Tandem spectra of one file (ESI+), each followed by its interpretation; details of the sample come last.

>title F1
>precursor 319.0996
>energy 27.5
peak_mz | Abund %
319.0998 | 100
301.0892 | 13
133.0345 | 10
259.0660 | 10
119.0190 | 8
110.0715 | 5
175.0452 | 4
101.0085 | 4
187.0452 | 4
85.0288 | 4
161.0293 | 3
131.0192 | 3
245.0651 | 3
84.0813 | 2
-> Precursor loses H2O to 301.0892. Small ions: 110.0715 C5H8N3+, 85.0288 C4H5O2+, 84.0813 C5H10N+.

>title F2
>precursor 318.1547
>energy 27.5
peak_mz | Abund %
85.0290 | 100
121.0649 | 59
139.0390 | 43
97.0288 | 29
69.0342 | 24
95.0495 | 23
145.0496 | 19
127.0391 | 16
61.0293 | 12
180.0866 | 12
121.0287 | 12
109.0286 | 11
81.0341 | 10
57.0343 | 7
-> [M+NH4]+ of C14H20O7; probably OCCc1ccc(OC2OC(CO)C(O)C(O)C2O)cc1 or a near isomer. Estimated probability 0.77.
Assigned peaks: 57.0343: C3H5O+ | 61.0293: C2H5O2+ | 69.0342: C4H5O+ | 81.0341: C5H5O+ | 85.0290: C4H5O2+ | 95.0495: C6H7O+ | 97.0288: C5H5O2+ | 109.0286: C6H5O2+ | 121.0287: C7H5O2+ | 121.0649: C8H9O+ | 127.0391: C6H7O3+ | 139.0390: C7H7O3+ | 145.0496: C6H9O4+ | 180.0866: C6H14NO5+
Candidates for C14H20O7 [M+NH4]+, with the chance of each: Salidroside, OCC1OC(OCCc2ccc(O)cc2)C(O)C(O)C1O: 18% | OCCc1ccc(OC2OC(CO)C(O)C(O)C2O)cc1: 13% | other: 69%

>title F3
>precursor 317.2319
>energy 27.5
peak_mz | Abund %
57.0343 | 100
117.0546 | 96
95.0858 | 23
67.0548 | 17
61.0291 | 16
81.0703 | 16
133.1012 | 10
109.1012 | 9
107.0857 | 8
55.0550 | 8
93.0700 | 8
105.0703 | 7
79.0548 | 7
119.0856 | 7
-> Best ion formula, uncertain: C17H33O5+.
Assigned peaks: 55.0550: C4H7+ | 57.0343: C3H5O+ | 61.0291: C2H5O2+ | 67.0548: C5H7+ | 79.0548: C6H7+ | 81.0703: C6H9+ | 93.0700: C7H9+ | 95.0858: C7H11+ | 105.0703: C8H9+ | 107.0857: C8H11+ | 109.1012: C8H13+ | 117.0546: C5H9O3+ | 119.0856: C9H11+ | 133.1012: C10H13+

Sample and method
Species named by the depositors: Prunus persica
Mass spectrometer: Q Exactive
Data set: Reference metabolome of Prunus persica, several tissues, redundant spectra removed
